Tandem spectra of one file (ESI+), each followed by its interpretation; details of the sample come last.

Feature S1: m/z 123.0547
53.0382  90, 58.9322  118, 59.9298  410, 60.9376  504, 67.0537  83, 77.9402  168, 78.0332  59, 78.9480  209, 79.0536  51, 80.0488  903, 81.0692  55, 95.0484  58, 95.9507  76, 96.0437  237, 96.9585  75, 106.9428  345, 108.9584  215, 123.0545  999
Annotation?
Nicotinamide, NC(=O)c1cccnc1; C6H6N2O, [M+H]+. No standard was run. RT 943 s.

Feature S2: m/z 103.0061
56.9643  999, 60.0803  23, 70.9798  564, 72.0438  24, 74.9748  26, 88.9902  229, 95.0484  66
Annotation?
Reads as calcium adduct ion (CaC2H7O2+). (p = 0.87). RT 943 s.

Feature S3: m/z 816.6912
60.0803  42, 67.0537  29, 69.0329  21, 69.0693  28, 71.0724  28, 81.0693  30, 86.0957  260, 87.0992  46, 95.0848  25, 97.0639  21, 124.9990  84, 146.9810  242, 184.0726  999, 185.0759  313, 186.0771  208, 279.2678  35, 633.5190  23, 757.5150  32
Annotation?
Best ion formula, uncertain: C46H95N3O6P+. Another ion of the same compound would help confirm this. (p = 0.65). RT 944 s.
Peak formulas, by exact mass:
  60.0803 C3H10N+
  86.0957 C5H12N+
  124.9990 C2H6O4P+
  184.0726 C5H15NO4P+

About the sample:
Acquired on: Orbitrap Fusion Lumos
Run type: blank
Method: C18 HSS T3, positive mode
Data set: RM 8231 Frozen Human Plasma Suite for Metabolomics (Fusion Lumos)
